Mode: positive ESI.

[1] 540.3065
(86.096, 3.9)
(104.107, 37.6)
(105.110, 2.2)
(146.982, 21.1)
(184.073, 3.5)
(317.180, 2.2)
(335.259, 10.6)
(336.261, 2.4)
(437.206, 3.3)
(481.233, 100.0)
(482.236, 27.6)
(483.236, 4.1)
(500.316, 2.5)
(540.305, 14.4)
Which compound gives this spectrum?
Ion C26H48NNaO7P+, likely [M+Na]+ of C26H48NO7P; structure open. Likely class: Glycerophospholipids. Eluted at 6.6 min.
Peak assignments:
540.305 C26H48NNaO7P+ precursor
481.233 C23H39NaO7P+ (C3H9N lost)
335.259 C21H35O3+
146.982 C2H5NaO4P+
104.107 C5H14NO+

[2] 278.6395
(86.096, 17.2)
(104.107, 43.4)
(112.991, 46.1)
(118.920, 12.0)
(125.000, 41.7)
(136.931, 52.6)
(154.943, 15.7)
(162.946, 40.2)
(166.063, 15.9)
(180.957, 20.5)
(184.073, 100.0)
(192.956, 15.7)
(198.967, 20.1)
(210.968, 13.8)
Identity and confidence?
Unknown. Eluted at 6.6 min.

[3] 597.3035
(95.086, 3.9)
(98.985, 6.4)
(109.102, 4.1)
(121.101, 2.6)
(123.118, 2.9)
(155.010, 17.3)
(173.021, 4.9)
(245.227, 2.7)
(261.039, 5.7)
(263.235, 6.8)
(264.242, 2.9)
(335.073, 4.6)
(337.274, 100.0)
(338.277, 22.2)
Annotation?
Tentatively the lipid LPI 18:2 (C27H49O12P, [M+H]+). Eluted at 6.7 min.
Peak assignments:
337.274 C21H37O3+
335.073 C9H20O11P+
261.039 C13H9O6+
173.021 C3H10O6P+
155.010 C3H8O5P+
109.102 C8H13+
98.985 H4O4P+

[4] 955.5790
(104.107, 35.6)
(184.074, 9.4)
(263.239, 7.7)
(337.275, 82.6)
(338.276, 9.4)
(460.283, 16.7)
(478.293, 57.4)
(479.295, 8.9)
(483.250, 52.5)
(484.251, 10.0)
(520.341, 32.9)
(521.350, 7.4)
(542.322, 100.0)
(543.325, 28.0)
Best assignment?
Best ion formula, uncertain: C46H89N2O14P2+. This scan alone may not settle the call. Eluted at 6.9 min.
Peak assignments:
478.293 C23H45NO7P+
460.283 C23H43NO6P+
337.275 C21H37O3+
184.074 C5H15NO4P+
104.107 C5H14NO+

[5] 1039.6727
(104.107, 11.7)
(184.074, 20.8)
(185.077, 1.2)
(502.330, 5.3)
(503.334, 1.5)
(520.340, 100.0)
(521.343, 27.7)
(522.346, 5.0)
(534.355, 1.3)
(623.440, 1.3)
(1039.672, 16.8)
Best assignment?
Best ion formula, uncertain: C52H101N2O14P2+. Much of the strong signal is not assigned to this ion. Eluted at 6.9 min.

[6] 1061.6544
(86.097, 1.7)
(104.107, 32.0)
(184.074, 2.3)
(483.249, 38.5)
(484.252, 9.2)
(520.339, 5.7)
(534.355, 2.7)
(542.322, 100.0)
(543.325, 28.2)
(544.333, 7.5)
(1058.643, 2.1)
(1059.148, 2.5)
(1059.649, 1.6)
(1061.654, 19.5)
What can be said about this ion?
Best ion formula, uncertain: C52H100N2NaO14P2+. Much of the strong signal is not assigned to this ion. Eluted at 6.9 min.

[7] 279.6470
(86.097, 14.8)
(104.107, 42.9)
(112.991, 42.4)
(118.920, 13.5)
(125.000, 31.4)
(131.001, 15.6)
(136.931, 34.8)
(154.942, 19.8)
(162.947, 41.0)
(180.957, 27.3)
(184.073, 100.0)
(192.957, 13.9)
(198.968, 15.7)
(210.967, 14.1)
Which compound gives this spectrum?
No annotation. Eluted at 6.9 min.

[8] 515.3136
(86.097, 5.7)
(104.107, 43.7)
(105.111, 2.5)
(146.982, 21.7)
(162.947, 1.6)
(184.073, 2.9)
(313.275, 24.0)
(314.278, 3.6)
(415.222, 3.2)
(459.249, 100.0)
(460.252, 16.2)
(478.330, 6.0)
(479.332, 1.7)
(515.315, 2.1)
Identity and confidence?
Low-mass fragments fit 104.107 C5H14NO+, 86.097 C5H12N+. Eluted at 7.1 min.

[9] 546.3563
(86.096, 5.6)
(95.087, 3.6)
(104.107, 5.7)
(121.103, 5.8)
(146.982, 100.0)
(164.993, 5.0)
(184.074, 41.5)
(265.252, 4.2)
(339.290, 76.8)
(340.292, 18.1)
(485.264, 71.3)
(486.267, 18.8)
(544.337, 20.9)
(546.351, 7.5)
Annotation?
Composition C28H53NO7P+; not identified further. Much of the strong signal is not assigned to this ion. Eluted at 7.2 min.

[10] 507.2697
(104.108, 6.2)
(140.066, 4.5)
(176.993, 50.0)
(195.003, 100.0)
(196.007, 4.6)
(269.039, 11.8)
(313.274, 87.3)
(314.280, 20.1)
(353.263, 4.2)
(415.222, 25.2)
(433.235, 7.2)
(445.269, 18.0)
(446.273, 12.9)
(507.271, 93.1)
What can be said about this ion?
Likely the lipid LPG 16:0 (C22H45O9P, [M+Na]+). Eluted at 7.2 min.
Peak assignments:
507.271 C22H45NaO9P+ precursor
445.269 C21H43NaO6P+ (CH2O3 lost)
433.235 C21H38O7P+ (CH7NaO2 lost)
415.222 C19H37NaO6P+ (C3H8O3 lost)
313.274 C19H37O3+ (C3H8NaO6P lost)
195.003 C3H9NaO6P+
176.993 C3H7NaO5P+

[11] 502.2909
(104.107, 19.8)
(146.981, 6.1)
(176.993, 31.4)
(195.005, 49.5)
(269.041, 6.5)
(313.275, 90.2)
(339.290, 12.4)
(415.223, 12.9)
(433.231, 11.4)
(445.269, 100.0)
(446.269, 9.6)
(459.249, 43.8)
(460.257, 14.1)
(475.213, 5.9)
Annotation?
Ion C23H46NNaO7P+, likely [M+Na]+ of C23H46NO7P; structure open. Likely class: Glycerophospholipids. Eluted at 7.2 min.
Peak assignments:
459.249 C21H41NaO7P+ (C2H5N lost)
445.269 C21H43NaO6P+ (C2H3NO lost)
415.223 C19H37NaO6P+ (C4H9NO lost)
339.290 C21H39O3+ (C2H7NNaO4P lost)
313.275 C19H37O3+ (C4H9NNaO4P lost)
176.993 C3H7NaO5P+
104.107 C5H14NO+

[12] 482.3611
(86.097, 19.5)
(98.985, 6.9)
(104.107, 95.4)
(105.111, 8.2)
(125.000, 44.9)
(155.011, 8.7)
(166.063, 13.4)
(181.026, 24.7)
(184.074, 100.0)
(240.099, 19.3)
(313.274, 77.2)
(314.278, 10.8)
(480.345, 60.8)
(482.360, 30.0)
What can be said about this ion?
Tentatively the lipid PC O-16:0 (C24H52NO6P, [M+H]+). Eluted at 7.3 min.
Peak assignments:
482.360 C24H53NO6P+ precursor
313.274 C19H37O3+ (C5H16NO3P lost)
240.099 C8H19NO5P+
184.074 C5H15NO4P+
181.026 C5H10O5P+
166.063 C5H13NO3P+
155.011 C3H8O5P+
125.000 C2H6O4P+
104.107 C5H14NO+
98.985 H4O4P+
86.097 C5H12N+

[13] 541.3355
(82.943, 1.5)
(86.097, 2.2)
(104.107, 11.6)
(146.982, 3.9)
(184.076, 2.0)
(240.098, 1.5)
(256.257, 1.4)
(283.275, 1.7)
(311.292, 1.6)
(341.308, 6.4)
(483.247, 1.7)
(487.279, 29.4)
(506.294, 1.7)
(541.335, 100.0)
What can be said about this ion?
Low-mass fragments fit 104.107 C5H14NO+, 86.097 C5H12N+. Eluted at 7.7 min.

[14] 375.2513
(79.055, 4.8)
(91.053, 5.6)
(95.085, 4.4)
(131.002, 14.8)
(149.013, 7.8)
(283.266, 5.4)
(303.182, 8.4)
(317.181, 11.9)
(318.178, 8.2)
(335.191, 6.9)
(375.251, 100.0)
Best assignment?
Composition C21H36NaO4+; not identified further. Another ion of the same compound would help confirm this. Eluted at 7.8 min.

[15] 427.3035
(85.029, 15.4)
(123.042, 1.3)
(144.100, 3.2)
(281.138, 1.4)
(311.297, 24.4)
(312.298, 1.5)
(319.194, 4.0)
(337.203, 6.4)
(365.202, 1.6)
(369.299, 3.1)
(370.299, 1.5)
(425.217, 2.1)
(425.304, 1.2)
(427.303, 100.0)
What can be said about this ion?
Composition C22H44NaO6+; not identified further. Another ion of the same compound would help confirm this. Eluted at 8.2 min.

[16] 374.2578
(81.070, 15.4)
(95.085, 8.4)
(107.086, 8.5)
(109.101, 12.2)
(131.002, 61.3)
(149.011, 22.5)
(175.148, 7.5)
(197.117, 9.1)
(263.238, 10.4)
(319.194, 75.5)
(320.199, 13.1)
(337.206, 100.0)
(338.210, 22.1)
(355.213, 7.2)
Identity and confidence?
Low-mass fragments fit 109.101 C8H13+, 81.070 C6H9+. Eluted at 8.2 min.

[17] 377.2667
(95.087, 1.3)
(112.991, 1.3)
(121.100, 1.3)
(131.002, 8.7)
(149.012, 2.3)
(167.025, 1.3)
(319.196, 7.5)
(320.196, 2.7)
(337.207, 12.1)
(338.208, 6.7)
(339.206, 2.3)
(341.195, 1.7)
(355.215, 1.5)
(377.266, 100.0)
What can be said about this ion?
Composition C21H38NaO4+; not identified further. Another ion of the same compound would help confirm this. Eluted at 8.2 min.

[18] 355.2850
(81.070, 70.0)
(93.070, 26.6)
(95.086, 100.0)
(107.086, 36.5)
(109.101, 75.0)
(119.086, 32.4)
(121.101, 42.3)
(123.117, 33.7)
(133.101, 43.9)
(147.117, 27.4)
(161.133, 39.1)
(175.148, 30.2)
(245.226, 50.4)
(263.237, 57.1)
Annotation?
Ion C21H39O4+, likely [M+H]+ of C21H38O4; structure open. Eluted at 8.2 min.
Peak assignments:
263.237 C18H31O+ (C3H8O3 lost)
245.226 C18H29+ (C3H10O4 lost)
175.148 C13H19+ (C8H20O4 lost)
161.133 C12H17+ (C9H22O4 lost)
147.117 C11H15+
133.101 C10H13+
123.117 C9H15+
121.101 C9H13+
119.086 C9H11+
109.101 C8H13+
107.086 C8H11+
95.086 C7H11+
93.070 C7H9+
81.070 C6H9+

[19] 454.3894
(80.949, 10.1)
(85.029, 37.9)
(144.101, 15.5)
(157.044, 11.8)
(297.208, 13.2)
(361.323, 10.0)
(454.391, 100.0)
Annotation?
Best ion formula, uncertain: C27H52NO4+. Eluted at 8.3 min.
Peak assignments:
454.391 C27H52NO4+ precursor
144.101 C7H14NO2+
85.029 C4H5O2+

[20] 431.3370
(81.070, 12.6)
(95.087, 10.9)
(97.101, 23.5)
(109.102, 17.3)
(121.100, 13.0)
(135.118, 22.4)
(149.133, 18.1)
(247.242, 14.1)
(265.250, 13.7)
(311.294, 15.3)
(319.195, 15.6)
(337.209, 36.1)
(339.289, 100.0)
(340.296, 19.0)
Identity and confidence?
[M+H]+ of C24H46O6; a weak lead is [2-(2,3-dihydroxypropoxy)-3-hydroxypropyl] octadec-9-enoate, CCCCCCCCC=CCCCCCCCC(=O)OCC(CO)OCC(O)CO or something close to it. Likely class: Glycerolipids. Eluted at 8.3 min.
Structure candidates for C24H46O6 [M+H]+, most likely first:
Diglyceryl monooleate, CCCCCCCCC=CCCCCCCCC(=O)OCC(O)COCC(O)CO (18%)
[2-(2,3-dihydroxypropoxy)-3-hydroxypropyl] octadec-9-enoate, CCCCCCCCC=CCCCCCCCC(=O)OCC(CO)OCC(O)CO (15%)
CCCCCCCCC=CCCCCCCCC(=O)OC(CO)COCC(O)CO (10%)
other (57%)
Peak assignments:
339.289 C21H39O3+ (C3H8O3 lost)
311.294 C20H39O2+ (C4H8O4 lost)
149.133 C11H17+
135.118 C10H15+
109.102 C8H13+
97.101 C7H13+
81.070 C6H9+

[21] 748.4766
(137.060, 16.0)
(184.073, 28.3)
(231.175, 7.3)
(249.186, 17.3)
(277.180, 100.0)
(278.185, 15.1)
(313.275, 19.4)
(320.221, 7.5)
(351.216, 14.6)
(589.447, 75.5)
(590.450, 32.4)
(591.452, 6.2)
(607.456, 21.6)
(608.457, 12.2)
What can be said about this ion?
Best ion formula, uncertain: C38H71NO11P+. Eluted at 8.4 min.
Peak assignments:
608.457 C36H65O5P+•
607.456 C36H63O7+ (C2H8NO4P lost)
589.447 C36H61O6+ (C2H10NO5P lost)
313.275 C19H37O3+
277.180 C17H25O3+
249.186 C16H25O2+
231.175 C16H23O+
184.073 C5H15NO4P+
137.060 C8H9O2+

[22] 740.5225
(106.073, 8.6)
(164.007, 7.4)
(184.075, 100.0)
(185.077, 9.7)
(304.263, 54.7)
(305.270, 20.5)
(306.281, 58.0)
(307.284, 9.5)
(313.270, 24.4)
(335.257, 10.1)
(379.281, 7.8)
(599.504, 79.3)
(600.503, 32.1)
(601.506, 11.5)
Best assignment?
Composition C41H75NO8P+; not identified further. Eluted at 8.8 min.

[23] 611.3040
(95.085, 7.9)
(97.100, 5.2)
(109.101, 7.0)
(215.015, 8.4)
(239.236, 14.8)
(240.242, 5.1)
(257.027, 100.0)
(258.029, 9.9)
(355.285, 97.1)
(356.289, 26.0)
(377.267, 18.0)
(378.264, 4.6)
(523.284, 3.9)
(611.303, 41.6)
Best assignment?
Ion C29H48NaO12+, likely [M+Na]+ of C29H48O12; structure open. Likely class: Carboxylic acids and derivatives. Eluted at 9.0 min.
Structure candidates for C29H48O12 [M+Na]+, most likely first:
CCCCCCCCCCCCCCCC(=O)OCC(COC(=O)C(OC(C)=O)C(OC(C)=O)C(=O)O)OC(C)=O (in silico) (16%)
CCCCCCCCCCCCCCCC(=O)OC(COC(C)=O)COC(=O)C(OC(C)=O)C(OC(C)=O)C(=O)O (in silico) (5%)
other (79%)
Peak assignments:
611.303 C29H48NaO12+ precursor
377.267 C21H38NaO4+
355.285 C21H39O4+
257.027 C8H10NaO8+
109.101 C8H13+
97.100 C7H13+
95.085 C7H11+

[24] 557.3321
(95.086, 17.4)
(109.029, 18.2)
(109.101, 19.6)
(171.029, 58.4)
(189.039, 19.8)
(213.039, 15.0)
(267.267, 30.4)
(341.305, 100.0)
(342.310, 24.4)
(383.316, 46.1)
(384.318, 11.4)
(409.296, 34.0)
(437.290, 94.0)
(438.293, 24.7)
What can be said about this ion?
Ion C29H49O10+, likely [M+H]+ of C29H48O10; structure open. Eluted at 9.2 min.
Structure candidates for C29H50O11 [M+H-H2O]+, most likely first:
CCCCCCCCCCCCCCCCCC(=O)OCC(O)COC(=O)C(OC(C)=O)C(OC(C)=O)C(=O)O (8%)
CCCCCCCCCCCCCCCCCC(=O)OCC(CO)OC(=O)C(OC(C)=O)C(OC(C)=O)C(=O)O (4%)
other (88%)
Peak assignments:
437.290 C25H41O6+ (C4H8O4 lost)
409.296 C24H41O5+ (C5H8O5 lost)
383.316 C23H43O4+ (C6H6O6 lost)
341.305 C21H41O3+
213.039 C9H9O6+
189.039 C7H9O6+
171.029 C7H7O5+
109.101 C8H13+
109.029 C6H5O2+
95.086 C7H11+

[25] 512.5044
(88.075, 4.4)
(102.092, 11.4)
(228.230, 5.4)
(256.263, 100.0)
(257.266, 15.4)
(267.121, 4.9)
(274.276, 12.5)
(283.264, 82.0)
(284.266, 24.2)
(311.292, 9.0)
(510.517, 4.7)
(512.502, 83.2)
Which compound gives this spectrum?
Composition C32H66NO3+; not identified further. This scan alone may not settle the call. Eluted at 9.5 min.
Peak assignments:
512.502 C32H66NO3+ precursor
283.264 C18H35O2+
256.263 C16H34NO+
102.092 C5H12NO+

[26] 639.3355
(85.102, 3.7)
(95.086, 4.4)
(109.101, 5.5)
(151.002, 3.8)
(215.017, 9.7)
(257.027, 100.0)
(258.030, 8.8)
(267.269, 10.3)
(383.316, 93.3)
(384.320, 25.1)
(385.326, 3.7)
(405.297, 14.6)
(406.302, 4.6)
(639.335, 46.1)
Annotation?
[M+Na]+ of C31H52O12; a weak lead is CCCCCCCCCCCCCCCCCC(=O)OCC(COC(=O)C(OC(C)=O)C(OC(C)=O)C(=O)O)OC(C)=O or something close to it. Likely class: Carboxylic acids and derivatives. Eluted at 9.5 min.
Structure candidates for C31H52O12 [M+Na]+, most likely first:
CCCCCCCCCCCCCCCCCC(=O)OCC(COC(=O)C(OC(C)=O)C(OC(C)=O)C(=O)O)OC(C)=O (63%)
CCCCCCCCCCCCCCCCCC(=O)OCC(COC(C)=O)OC(=O)C(OC(C)=O)C(OC(C)=O)C(=O)O (in silico) (3%)
other (34%)
Peak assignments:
639.335 C31H52NaO12+ precursor
405.297 C23H42NaO4+
383.316 C23H43O4+
267.269 C18H35O+
257.027 C8H10NaO8+
215.017 C6H8NaO7+
109.101 C8H13+
95.086 C7H11+

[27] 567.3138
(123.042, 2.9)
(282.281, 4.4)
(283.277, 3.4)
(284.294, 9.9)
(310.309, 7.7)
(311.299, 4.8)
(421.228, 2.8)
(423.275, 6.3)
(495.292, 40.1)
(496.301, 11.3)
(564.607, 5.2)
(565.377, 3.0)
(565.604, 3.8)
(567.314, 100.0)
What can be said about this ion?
Best ion formula, uncertain: C28H48NaO10+. Another ion of the same compound would help confirm this. Eluted at 9.5 min.
Peak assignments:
567.314 C28H48NaO10+ precursor
495.292 C25H44NaO8+ (C3H4O2 lost)
423.275 C24H39O6+ (C4H9NaO4 lost)
123.042 C5H8NaO2+

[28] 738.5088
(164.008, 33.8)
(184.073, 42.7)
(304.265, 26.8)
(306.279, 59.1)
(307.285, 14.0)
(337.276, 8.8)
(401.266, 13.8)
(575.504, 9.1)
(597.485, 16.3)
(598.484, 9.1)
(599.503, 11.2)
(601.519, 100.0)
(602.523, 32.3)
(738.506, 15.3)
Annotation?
Best ion formula, uncertain: C39H74NNaO8P+. Likely class: Glycerophospholipids. Eluted at 9.7 min.
Peak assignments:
738.506 C39H74NNaO8P+ precursor
601.519 C37H70NaO4+ (C2H4NO4P lost)
599.503 C37H68NaO4+ (C2H6NO4P lost)
598.484 C38H64NO4+ (CH10NaO4P lost)
597.485 C37H66NaO4+ (C2H8NO4P lost)
575.504 C37H67O4+ (C2H7NNaO4P lost)
306.279 C20H36NO+
164.008 C2H8NNaO4P+

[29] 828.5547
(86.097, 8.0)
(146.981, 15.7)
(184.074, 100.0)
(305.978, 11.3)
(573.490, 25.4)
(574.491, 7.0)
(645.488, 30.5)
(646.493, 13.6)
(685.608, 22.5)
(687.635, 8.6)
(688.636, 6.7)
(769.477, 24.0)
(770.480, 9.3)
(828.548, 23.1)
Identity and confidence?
Best ion formula, uncertain: C46H80NNaO8P+. Likely class: Glycerophospholipids. Eluted at 9.7 min.
Peak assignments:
828.548 C46H80NNaO8P+ precursor
769.477 C43H71NaO8P+ (C3H9N lost)
645.488 C43H65O4+ (C3H15NNaO4P lost)
573.490 C37H65O4+
305.978 C10H6NNaO7P+
86.097 C5H12N+

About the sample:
Source given for the study: food metagenome
Acquired on: maXis
Preparation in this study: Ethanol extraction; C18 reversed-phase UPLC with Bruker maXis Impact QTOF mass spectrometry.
Run details: method: C18 RP-UPLC, Bruker maXis Impact QTOF; extract: ethanol; material: food
Data set: ONR - Human Diet - QTOF
